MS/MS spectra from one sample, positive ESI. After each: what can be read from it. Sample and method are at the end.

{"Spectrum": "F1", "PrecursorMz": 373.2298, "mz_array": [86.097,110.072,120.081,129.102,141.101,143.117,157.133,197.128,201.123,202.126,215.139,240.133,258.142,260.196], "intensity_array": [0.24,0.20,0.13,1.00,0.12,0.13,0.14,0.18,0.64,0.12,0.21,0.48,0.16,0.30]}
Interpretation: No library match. No formula scored well. Small ions: 157.133 C8H17N2O+, 129.102 C6H13N2O+, 120.081 C8H10N+. Eluted at 3.0 min.

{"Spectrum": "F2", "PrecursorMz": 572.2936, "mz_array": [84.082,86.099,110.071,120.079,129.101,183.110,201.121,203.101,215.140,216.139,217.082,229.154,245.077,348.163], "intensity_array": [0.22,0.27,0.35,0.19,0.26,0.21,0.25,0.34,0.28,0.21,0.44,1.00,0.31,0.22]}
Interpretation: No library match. No formula scored well. Small ions: 110.071 C5H8N3+. Often a marker: 110.071 (histidine immonium); isomers are possible. Eluted at 3.0 min.

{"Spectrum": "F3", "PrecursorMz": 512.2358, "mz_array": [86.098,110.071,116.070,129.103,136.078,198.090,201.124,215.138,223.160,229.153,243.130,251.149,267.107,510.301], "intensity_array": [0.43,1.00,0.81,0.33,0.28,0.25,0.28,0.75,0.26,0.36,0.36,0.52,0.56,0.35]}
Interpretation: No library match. No formula scored well. Small ions: 116.070 C5H10NO2+, 110.071 C5H8N3+. Often a marker: 110.071 (histidine immonium); isomers are possible. Eluted at 3.0 min.

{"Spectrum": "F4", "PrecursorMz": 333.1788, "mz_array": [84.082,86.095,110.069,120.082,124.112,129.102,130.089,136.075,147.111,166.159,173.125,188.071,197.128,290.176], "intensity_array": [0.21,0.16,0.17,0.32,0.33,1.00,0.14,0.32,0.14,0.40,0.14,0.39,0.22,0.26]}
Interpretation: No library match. No formula scored well. Small ions: 166.159 C11H20N+, 129.102 C6H13N2O+, 124.112 C8H14N+. Eluted at 3.0 min.

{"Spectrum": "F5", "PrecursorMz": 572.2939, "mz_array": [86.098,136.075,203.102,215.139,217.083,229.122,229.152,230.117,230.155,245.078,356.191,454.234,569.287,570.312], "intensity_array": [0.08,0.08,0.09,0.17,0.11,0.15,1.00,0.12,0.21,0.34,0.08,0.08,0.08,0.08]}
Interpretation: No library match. No formula scored well. Small ions: 136.075 C8H10NO+. Eluted at 3.0 min.

{"Spectrum": "F6", "PrecursorMz": 498.3025, "mz_array": [86.096,110.071,112.089,129.067,129.103,187.108,231.170,240.141,251.113,268.139,286.148,313.182,399.238,498.302], "intensity_array": [0.18,0.26,0.16,0.21,0.38,0.22,0.14,0.26,0.27,0.52,0.28,0.15,0.45,1.00], "assignment": ["C5H12N+","C5H8N3+","","C5H9N2O2+","C6H13N2O+","C8H15N2O3+","C11H23N2O3+","","C11H15N4O3+","","","C9H25N6O6+","","C22H40N7O6+ precursor"]}
Interpretation: Likely formula C22H39N7O6 ([M+H]+, ion C22H40N7O6+). Confidence 0.89. Eluted at 3.0 min.
Candidates for C22H39N7O6 [M+H]+, with the chance of each: 0.12 CC(C)CC(NC(=O)C(CCCNC(=N)N)NC(=O)C1CCC(=O)N1)C(=O)NC(C(=O)O)C(C)C (in silico); 0.05 CCC(C)C(NC(=O)C(CCCNC(=N)N)NC(=O)C1CCC(=O)N1)C(=O)NC(C(=O)O)C(C)C (in silico); 0.83 not listed

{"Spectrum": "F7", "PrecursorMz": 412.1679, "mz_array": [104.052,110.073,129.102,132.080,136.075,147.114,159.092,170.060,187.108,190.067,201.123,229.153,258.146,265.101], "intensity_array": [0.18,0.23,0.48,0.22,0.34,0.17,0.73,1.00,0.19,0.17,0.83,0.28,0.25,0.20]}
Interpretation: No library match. No formula scored well. Small ions: 129.102 C6H13N2O+. Eluted at 3.0 min.

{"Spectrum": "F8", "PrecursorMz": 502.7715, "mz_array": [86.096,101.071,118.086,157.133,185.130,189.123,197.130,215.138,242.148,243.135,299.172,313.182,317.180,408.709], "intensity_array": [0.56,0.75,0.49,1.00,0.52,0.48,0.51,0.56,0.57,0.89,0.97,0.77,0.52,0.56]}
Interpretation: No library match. No formula scored well. Small ions: 157.133 C8H17N2O+, 118.086 C5H12NO2+, 86.096 C5H12N+. Often a marker: 86.096 (leucine or isoleucine immonium); isomers are possible. Eluted at 3.1 min.

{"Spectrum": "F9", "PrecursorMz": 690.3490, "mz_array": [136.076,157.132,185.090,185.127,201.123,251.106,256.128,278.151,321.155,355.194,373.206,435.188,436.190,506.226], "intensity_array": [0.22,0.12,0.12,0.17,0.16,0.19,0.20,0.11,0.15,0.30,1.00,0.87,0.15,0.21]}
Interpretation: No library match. No formula scored well. Eluted at 3.1 min.

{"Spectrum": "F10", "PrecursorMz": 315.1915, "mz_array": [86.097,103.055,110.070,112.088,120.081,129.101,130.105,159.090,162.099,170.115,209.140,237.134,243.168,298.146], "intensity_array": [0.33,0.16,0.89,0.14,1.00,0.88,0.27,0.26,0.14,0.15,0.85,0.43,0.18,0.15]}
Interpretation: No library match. No formula scored well. Small ions: 120.081 C8H10N+, 86.097 C5H12N+. Often a marker: 120.081 (phenylalanine immonium), 86.097 (leucine or isoleucine immonium); isomers are possible. Eluted at 3.1 min.

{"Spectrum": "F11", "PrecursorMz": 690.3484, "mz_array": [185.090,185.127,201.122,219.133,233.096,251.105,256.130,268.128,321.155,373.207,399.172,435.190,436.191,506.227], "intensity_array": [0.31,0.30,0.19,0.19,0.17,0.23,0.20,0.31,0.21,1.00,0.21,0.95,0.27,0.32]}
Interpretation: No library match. No formula scored well. Eluted at 3.1 min.

{"Spectrum": "F12", "PrecursorMz": 466.2307, "mz_array": [84.082,110.072,120.081,121.084,129.103,136.076,159.088,174.086,201.120,202.082,207.113,215.137,265.156,331.143], "intensity_array": [0.16,0.32,1.00,0.16,0.19,0.32,0.14,0.20,0.12,0.15,0.21,0.19,0.13,0.12], "assignment": ["","","C8H10N+","","","C8H10NO+","C5H11N4O2+","C6H12N3O3+","","C7H12N3O4+","C11H15N2O2+","","C17H19N3+•","C19H17N5O+•"]}
Interpretation: Best ion formula, uncertain: C21H32N5O7+. This scan alone may not settle the call. Confidence 0.61. Eluted at 3.1 min.

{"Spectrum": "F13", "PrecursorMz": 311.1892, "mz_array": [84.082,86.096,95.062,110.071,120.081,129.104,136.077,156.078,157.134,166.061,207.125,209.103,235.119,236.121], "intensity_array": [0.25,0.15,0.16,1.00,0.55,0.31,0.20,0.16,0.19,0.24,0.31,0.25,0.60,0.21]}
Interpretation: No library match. No formula scored well. Small ions: 120.081 C8H10N+, 110.071 C5H8N3+, 86.096 C5H12N+. Often a marker: 120.081 (phenylalanine immonium), 110.071 (histidine immonium), 86.096 (leucine or isoleucine immonium); isomers are possible. Eluted at 3.1 min.

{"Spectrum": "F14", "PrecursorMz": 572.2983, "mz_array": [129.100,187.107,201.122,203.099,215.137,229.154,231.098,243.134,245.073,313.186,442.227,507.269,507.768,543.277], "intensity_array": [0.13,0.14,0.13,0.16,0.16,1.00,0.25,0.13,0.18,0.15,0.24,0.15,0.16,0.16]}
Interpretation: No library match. No formula scored well. Eluted at 3.2 min.

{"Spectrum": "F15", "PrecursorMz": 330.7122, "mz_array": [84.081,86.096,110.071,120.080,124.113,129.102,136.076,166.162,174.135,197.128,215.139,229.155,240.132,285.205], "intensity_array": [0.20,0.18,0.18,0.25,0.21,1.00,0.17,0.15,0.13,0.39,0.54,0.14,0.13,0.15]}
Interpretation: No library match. No formula scored well. Small ions: 129.102 C6H13N2O+, 120.080 C8H10N+, 110.071 C5H8N3+, 86.096 C5H12N+. Often a marker: 120.080 (phenylalanine immonium), 110.071 (histidine immonium), 86.096 (leucine or isoleucine immonium); isomers are possible. Eluted at 3.2 min.

{"Spectrum": "F16", "PrecursorMz": 392.2152, "mz_array": [84.082,104.053,110.071,119.052,120.081,127.086,129.103,132.103,136.076,143.118,175.088,226.116,229.153,235.119], "intensity_array": [0.21,0.23,0.17,0.20,0.69,0.69,0.22,0.23,1.00,0.37,0.29,0.14,0.53,0.19], "assignment": ["","","C5H8N3+","","C8H10N+","C6H11N2O+","","C6H14NO2+","C8H10NO+","C7H15N2O+","","","",""]}
Interpretation: Best ion formula, uncertain: C20H30N3O5+. This scan alone may not settle the call. Confidence 0.68. Eluted at 3.2 min.
Candidates for C20H29N3O5 [M+H]+, with the chance of each: 0.14 Tyr-Pro-Ile, CCC(C)C(NC(=O)C1CCCN1C(=O)C(N)Cc1ccc(O)cc1)C(=O)O; 0.05 Tyr-Leu-Pro, CC(C)CC(NC(=O)C(N)Cc1ccc(O)cc1)C(=O)N1CCCC1C(=O)O; 0.04 Tyr-Pro-Leu, CC(C)CC(NC(=O)C1CCCN1C(=O)C(N)Cc1ccc(O)cc1)C(=O)O; 0.03 Leu-Tyr-Pro, CC(C)CC(N)C(=O)NC(Cc1ccc(O)cc1)C(=O)N1CCCC1C(=O)O; 0.03 Tyr-Ile-Pro, CCC(C)C(NC(=O)C(N)Cc1ccc(O)cc1)C(=O)N1CCCC1C(=O)O; 0.71 not listed

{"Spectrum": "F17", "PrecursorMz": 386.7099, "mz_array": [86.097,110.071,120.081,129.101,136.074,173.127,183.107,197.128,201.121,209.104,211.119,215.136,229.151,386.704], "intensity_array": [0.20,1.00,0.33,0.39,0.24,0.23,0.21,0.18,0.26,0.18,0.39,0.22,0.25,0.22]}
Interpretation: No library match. No formula scored well. Small ions: 110.071 C5H8N3+. Often a marker: 110.071 (histidine immonium); isomers are possible. Eluted at 3.2 min.

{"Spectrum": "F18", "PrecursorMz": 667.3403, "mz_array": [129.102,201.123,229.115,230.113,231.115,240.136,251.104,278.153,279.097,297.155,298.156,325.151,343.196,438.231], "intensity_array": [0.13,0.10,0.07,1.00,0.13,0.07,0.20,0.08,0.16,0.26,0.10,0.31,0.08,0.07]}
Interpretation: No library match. No formula scored well. Small ions: 129.102 C6H13N2O+. Eluted at 3.2 min.

{"Spectrum": "F19", "PrecursorMz": 599.3385, "mz_array": [86.096,129.100,201.124,215.141,229.152,284.122,317.182,369.210,397.205,412.254,483.294,486.254,510.299,599.338], "intensity_array": [0.07,0.06,0.06,0.06,0.06,0.06,0.08,0.06,0.19,0.08,0.12,0.12,0.07,1.00], "assignment": ["C5H12N+","","","C13H17N3+•","","C10H16N6O4+•","C13H25N4O5+","","","","","C21H36N5O8+","","C27H47N6O9+ precursor"]}
Interpretation: Likely formula C27H46N6O9 ([M+H]+, ion C27H47N6O9+). This scan alone may not settle the call. Confidence 0.75. Eluted at 3.2 min.

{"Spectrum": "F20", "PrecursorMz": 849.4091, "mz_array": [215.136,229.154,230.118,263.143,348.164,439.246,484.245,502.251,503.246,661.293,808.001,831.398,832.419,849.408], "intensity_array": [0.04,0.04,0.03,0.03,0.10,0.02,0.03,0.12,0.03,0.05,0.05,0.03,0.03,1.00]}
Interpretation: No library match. No formula scored well. Mass differences fit H2O to 831.398. Eluted at 3.2 min.

{"Spectrum": "F21", "PrecursorMz": 599.3397, "mz_array": [215.138,229.153,242.151,284.122,284.195,317.180,369.210,397.206,482.294,483.289,486.254,487.256,510.290,599.339], "intensity_array": [0.08,0.06,0.08,0.06,0.06,0.06,0.05,0.16,0.07,0.06,0.19,0.05,0.08,1.00], "assignment": ["C10H19N2O3+","","C11H20N3O3+","","","C13H25N4O5+","","C18H29N4O6+","","","C21H36N5O8+","","C24H40N5O7+ (loss of C3H7NO2)","C27H47N6O9+ precursor"]}
Interpretation: Likely formula C27H46N6O9 ([M+H]+, ion C27H47N6O9+). This scan alone may not settle the call. Confidence 0.72. Eluted at 3.2 min.

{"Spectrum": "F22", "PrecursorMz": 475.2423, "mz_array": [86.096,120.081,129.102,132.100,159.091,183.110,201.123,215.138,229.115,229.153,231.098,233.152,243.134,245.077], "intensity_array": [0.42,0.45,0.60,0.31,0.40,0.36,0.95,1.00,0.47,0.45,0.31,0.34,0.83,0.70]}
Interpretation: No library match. No formula scored well. Small ions: 159.091 C10H11N2+, 120.081 C8H10N+, 86.096 C5H12N+. Often a marker: 159.091 (tryptophan immonium), 120.081 (phenylalanine immonium), 86.096 (leucine or isoleucine immonium); isomers are possible. Eluted at 3.3 min.

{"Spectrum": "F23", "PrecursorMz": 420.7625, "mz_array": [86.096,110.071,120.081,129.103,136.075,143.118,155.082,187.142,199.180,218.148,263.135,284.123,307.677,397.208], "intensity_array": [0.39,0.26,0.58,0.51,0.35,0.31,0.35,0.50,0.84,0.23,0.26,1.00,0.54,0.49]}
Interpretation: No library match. No formula scored well. Small ions: 155.082 C7H11N2O2+, 143.118 C7H15N2O+, 120.081 C8H10N+, 110.071 C5H8N3+. Often a marker: 120.081 (phenylalanine immonium), 110.071 (histidine immonium); isomers are possible. Eluted at 3.3 min.

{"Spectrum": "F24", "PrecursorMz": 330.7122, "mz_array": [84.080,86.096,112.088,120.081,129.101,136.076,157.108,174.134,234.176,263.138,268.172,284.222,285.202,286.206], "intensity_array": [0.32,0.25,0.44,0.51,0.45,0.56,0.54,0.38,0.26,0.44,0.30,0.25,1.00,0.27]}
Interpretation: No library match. No formula scored well. Small ions: 120.081 C8H10N+, 86.096 C5H12N+, 84.080 C5H10N+. Often a marker: 120.081 (phenylalanine immonium), 86.096 (leucine or isoleucine immonium), 84.080 (lysine or pipecolate immonium); isomers are possible. Eluted at 3.3 min.

{"Spectrum": "F25", "PrecursorMz": 510.3015, "mz_array": [110.071,120.081,129.102,136.075,138.067,178.134,223.155,224.156,242.147,243.135,251.149,344.172,361.196,510.301], "intensity_array": [0.90,0.15,0.10,0.11,0.11,0.36,1.00,0.11,0.19,0.11,0.67,0.10,0.28,0.11], "assignment": ["C5H8N3+","C8H10N+","C6H13N2O+","","C6H8N3O+","C10H16N3+","C11H19N4O+","","","C12H15N6+","","C19H24N2O4+•","C14H27N5O6+•","C23H40N7O6+ precursor"]}
Interpretation: Likely formula C23H39N7O6 ([M+H]+, ion C23H40N7O6+). Confidence 0.87. Eluted at 3.3 min.

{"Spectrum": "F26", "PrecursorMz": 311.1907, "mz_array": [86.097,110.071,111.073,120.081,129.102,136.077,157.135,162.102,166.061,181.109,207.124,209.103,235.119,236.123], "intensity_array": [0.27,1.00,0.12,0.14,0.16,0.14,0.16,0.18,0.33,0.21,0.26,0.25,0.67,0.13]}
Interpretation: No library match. No formula scored well. Small ions: 129.102 C6H13N2O+, 120.081 C8H10N+, 110.071 C5H8N3+, 86.097 C5H12N+. Often a marker: 110.071 (histidine immonium), 86.097 (leucine or isoleucine immonium); isomers are possible. Eluted at 3.3 min.

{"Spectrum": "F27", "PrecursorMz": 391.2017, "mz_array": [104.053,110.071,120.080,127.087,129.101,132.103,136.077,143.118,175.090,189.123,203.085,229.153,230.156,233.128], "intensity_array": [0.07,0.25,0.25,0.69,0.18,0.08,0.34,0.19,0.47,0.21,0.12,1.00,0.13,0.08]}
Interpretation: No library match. No formula scored well. Small ions: 143.118 C7H15N2O+, 127.087 C6H11N2O+, 120.080 C8H10N+, 110.071 C5H8N3+. Often a marker: 120.080 (phenylalanine immonium), 110.071 (histidine immonium); isomers are possible. Eluted at 3.3 min.

{"Spectrum": "F28", "PrecursorMz": 279.1697, "mz_array": [92.050,103.055,104.057,108.043,110.072,119.052,120.081,121.085,132.079,159.089,166.081,167.085,170.062,199.035], "intensity_array": [0.07,0.31,0.13,0.08,0.10,0.06,1.00,0.10,0.06,0.07,0.06,0.11,0.16,0.06], "assignment": ["C6H6N+","C8H7+","","C6H6NO+","","","C8H10N+","","","","","C13H11+","",""]}
Interpretation: Likely formula C15H22N2O3 ([M+H]+, ion C15H23N2O3+). Confidence 0.89. Eluted at 3.3 min.
Candidates for C15H22N2O3 [M+H]+, with the chance of each: 0.06 2-(pentylcarbamoylamino)-3-phenylpropanoic acid, CCCCCNC(=O)NC(Cc1ccccc1)C(=O)O; 0.04 2-(6-aminohexanoylamino)-3-phenylpropanoic acid, NCCCCCC(=O)NC(Cc1ccccc1)C(=O)O (in silico); 0.90 not listed

{"Spectrum": "F29", "PrecursorMz": 445.2634, "mz_array": [86.097,129.101,173.128,184.072,187.107,201.086,201.123,202.082,215.139,229.118,229.154,243.134,245.185,269.160], "intensity_array": [0.40,0.42,0.37,0.28,0.36,0.51,0.59,0.56,0.55,0.28,1.00,0.27,0.38,0.72], "assignment": ["C5H12N+","C6H13N2O+","C8H17N2O2+","","C8H15N2O3+","C8H13N2O4+","C9H17N2O3+","C7H12N3O4+","C10H19N2O3+","C10H17N2O4+","C11H21N2O3+","C11H19N2O4+","C12H25N2O3+",""]}
Interpretation: Likely formula C20H36N4O7 ([M+H]+, ion C20H37N4O7+). This scan alone may not settle the call. Confidence 0.72. Eluted at 3.3 min.

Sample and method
Organism: Homo sapiens
MS platform: maXis
Extract: ethyl acetate and methanol
Clinical group: cystic fibrosis
Material: sputum
Method: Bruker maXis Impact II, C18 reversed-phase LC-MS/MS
Data set: Longitudinal CF Sputum Samples
